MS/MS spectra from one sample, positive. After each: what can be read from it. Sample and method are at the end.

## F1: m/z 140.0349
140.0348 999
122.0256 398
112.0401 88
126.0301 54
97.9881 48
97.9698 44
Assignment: Best ion formula, uncertain: C6H6NO3+. This scan alone may not settle the call. Retention 32 s.

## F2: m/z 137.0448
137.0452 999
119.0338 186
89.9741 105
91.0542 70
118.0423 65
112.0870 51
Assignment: C4H9O5+; most likely C4H8O5 as [M+H]+. No structure assigned. Retention 34 s.

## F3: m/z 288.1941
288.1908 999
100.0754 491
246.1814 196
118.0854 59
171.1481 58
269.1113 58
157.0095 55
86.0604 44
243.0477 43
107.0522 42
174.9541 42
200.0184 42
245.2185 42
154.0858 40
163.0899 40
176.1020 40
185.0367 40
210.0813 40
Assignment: Fragments with one fitting formula: 86.0604 C4H8NO+. Retention 35 s.

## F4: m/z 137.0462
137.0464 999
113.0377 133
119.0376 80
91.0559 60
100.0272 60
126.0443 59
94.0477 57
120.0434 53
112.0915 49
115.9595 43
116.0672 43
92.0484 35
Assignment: Best ion formula, uncertain: C5H5N4O+. Retention 36 s.

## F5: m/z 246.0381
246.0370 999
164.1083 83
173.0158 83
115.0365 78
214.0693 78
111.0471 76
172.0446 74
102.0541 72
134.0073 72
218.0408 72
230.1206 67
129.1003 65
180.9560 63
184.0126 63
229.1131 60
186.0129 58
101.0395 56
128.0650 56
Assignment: Best ion formula, uncertain: C10H9NNaO5+. This ion alone may not settle the call. Retention 37 s.

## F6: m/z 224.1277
162.0559 999 C9H8NO2+ loss of C3H10O
224.1295 389 precursor
165.0551 143 C9H9O3+ loss of C3H9N
123.0454 91 C7H7O2+ loss of C5H11NO
206.0456 73
163.0614 66
134.0601 54 C8H8NO+ loss of C4H10O2
147.0449 42 C9H7O2+ loss of C3H11NO
Assignment: Best ion formula, uncertain: C12H18NO3+. Retention 37 s.

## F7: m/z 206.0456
162.0560 999 C9H8NO2+ loss of CO2
116.0504 159 C8H6N+ loss of C2H2O4
187.0653 121
196.1250 101
159.1199 87
159.0222 76
127.0502 67
145.0731 65
134.0946 63
95.0597 58
123.0741 58
160.0410 58 C9H6NO2+ loss of CH2O2
162.1018 56
144.0425 54
158.1239 54
190.9237 54
117.0360 49
163.0561 47
Assignment: Best ion formula, uncertain: C10H8NO4+. Retention 38 s.

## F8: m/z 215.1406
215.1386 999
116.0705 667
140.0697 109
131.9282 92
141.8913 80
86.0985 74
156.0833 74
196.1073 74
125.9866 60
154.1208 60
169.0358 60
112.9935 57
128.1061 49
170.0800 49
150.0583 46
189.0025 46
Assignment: Precursor loses C5H7NO3 to 86.0985. Fragments with one fitting formula: 116.0705 C5H10NO2+. Retention 51 s.

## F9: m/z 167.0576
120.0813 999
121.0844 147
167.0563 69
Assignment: Best ion formula, uncertain: C6H7N4O2+. Much of the strong signal is not assigned to this ion. Retention 55 s.

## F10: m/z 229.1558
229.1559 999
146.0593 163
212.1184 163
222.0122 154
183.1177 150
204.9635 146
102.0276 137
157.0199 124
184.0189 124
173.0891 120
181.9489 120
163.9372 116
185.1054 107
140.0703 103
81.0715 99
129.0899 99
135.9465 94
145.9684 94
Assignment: Best ion formula, uncertain: C11H21N2O3+. This scan alone may not settle the call. Much of the strong signal is not assigned to this ion. Retention 75 s.

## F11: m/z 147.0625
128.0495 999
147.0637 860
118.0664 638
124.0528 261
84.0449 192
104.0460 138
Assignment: No confident match or formula. Retention 76 s.

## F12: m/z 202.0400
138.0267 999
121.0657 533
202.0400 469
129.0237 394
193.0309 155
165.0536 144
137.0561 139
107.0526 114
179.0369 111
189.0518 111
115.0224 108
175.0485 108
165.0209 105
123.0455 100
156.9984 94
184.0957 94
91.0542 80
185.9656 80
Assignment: Fragments with one fitting formula: 123.0455 C7H7O2+. Retention 101 s.

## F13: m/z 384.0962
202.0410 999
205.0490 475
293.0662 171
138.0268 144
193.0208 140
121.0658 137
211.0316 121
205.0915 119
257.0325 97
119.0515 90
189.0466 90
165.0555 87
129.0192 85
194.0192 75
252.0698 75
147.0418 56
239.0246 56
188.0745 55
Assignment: Fragments with one fitting formula: 121.0658 C8H9O+. Retention 105 s.

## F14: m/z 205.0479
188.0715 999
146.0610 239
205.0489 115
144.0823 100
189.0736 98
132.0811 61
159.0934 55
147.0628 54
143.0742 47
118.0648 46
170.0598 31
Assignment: Unknown. Retention 106 s.

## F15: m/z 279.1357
136.0763 999 C8H10NO+ loss of C6H9NO3
279.1353 650 precursor
116.0724 642
208.9858 158
114.0595 144
263.1023 91
233.0587 75
132.0668 73 C5H10NO3+ loss of C9H9NO
191.1076 69 C12H15O2+ loss of C2H4N2O2
267.0868 67
166.0898 63
192.0670 63 C10H10NO3+ loss of C4H9NO
260.0467 63
199.1658 59
175.0896 57
117.0721 55
262.1045 55
95.0477 53
Assignment: Tentatively tyrosyl-proline, NC(Cc1ccc(O)cc1)C(=O)N1CCCC1C(=O)O or a related isomer (C14H18N2O4, [M+H]+). This scan alone may not settle the call. Retention 108 s.
Possible structures for C14H18N2O4 [M+H]+ (probability): tyrosyl-proline, NC(Cc1ccc(O)cc1)C(=O)N1CCCC1C(=O)O 0.23; something else 0.77

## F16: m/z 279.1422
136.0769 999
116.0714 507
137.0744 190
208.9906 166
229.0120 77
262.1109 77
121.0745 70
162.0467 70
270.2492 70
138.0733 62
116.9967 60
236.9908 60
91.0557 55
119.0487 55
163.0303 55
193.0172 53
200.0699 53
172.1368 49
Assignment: Fragments with one fitting formula: 136.0769 C8H10NO+, 116.0714 C5H10NO2+, 91.0557 C7H7+. Often a marker: 136.0769 (tyrosine immonium); isomers are possible. Retention 109 s.

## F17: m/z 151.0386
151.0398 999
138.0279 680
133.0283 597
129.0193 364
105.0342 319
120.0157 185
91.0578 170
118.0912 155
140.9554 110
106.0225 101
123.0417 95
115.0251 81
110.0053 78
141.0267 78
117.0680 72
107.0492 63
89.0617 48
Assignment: C8H7O3+; most likely C8H6O3 as [M+H]+. No structure assigned. Retention 110 s.

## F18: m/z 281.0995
136.0624 999 C5H6N5+ loss of C5H7NO4
281.0997 775 precursor
162.0420 734 C6H4N5O+ loss of C4H9NO3
119.0371 188 C7H5NO+•
120.0647 176
137.0560 135 C3H9N2O4+ loss of C7H4N4
262.1136 108
263.1172 94
259.0211 91
118.0853 84
221.1247 79
240.9756 77
221.0800 75 C8H9N6O2+ loss of C2H4O2
257.0397 75
184.0409 70
229.0396 67
83.0884 65
192.9638 63
Assignment: Best ion formula, uncertain: C10H13N6O4+. Retention 122 s.
Possible structures for C10H12N6O4 [M+H]+ (probability): 3-hydroxy-2-(7H-purin-6-ylcarbamoylamino)butanoic acid, CC(O)C(NC(=O)Nc1ncnc2nc[nH]c12)C(=O)O 0.38; 5-(6-aminopurin-9-yl)-3,4-dihydroxyoxolane-2-carboxamide, NC(=O)C1OC(n2cnc3c(N)ncnc32)C(O)C1O 0.04; Nc1ncnc2c1ncn2C1OC(NC=O)C(O)C1O 0.03; something else 0.55

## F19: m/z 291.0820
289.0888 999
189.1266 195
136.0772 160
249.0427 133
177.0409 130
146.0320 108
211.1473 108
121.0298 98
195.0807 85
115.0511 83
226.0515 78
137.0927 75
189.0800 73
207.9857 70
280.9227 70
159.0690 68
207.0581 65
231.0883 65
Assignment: Fragments with one fitting formula: 136.0772 C8H10NO+. Often a marker: 136.0772 (tyrosine immonium); isomers are possible. Retention 123 s.

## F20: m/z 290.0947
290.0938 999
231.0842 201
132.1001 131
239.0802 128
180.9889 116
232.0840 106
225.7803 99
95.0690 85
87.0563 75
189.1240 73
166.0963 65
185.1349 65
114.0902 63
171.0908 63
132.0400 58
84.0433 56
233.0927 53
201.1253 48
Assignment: Fragments with one fitting formula: 87.0563 C3H7N2O+. Retention 125 s.

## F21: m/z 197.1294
197.1284 999 precursor
134.0976 630 C9H12N+ loss of CH5NO2
152.1073 124 C9H14NO+ loss of CH3NO
130.0872 89 C6H12NO2+ loss of C4H5N
84.0824 77
144.9673 75
89.0598 70
119.0711 70
174.9716 70
131.0948 68
135.1015 65
174.9980 63
181.0490 61
180.1307 51
190.9639 51
151.1260 49
112.0717 47
150.0003 47
Assignment: C10H17N2O2+; most likely C10H16N2O2 as [M+H]+. No structure assigned. This scan alone may not settle the call. Retention 132 s.
Possible structures for C10H16N2O2 [M+H]+ (probability): Amyclenomycin, NC1C=CC(CCC(N)C(=O)O)C=C1 0.09; alpha-Amino-1H-pyrrole-1-hexanoic acid, NC(CCCCn1cccc1)C(=O)O 0.07; something else 0.84

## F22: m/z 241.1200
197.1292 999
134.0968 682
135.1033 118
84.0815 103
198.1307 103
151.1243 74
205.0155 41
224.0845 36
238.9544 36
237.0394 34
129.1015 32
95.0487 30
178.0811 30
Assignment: Fragments with one fitting formula: 151.1243 C9H15N2+, 135.1033 C6H15O3+, 134.0968 C9H12N+, 84.0815 C5H10N+. Retention 132 s.

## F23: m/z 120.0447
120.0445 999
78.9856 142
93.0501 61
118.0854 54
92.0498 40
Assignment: Best ion formula, uncertain: C7H6NO+. Retention 135 s.

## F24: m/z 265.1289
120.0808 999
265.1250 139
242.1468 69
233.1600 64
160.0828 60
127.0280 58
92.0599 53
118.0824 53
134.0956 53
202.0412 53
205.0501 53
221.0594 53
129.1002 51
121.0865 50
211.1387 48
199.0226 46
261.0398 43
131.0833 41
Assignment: Ranked ion formulas (unconfirmed): C12H17N4O3+ (score 0.20, explains 43%). Fragments with one fitting formula: 120.0808 C8H10N+. Often a marker: 120.0808 (phenylalanine immonium); isomers are possible. Retention 138 s.

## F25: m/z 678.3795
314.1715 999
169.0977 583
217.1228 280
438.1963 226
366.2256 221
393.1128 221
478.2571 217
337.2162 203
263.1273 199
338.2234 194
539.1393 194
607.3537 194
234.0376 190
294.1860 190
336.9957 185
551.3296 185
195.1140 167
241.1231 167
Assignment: Unassigned. Retention 151 s.

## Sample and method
Organism or sample type: Homo sapiens
Instrument: maXis
Study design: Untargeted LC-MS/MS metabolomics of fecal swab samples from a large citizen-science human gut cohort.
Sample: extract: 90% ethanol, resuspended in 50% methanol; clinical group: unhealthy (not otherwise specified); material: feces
Dataset: AmericanGut3K dataset
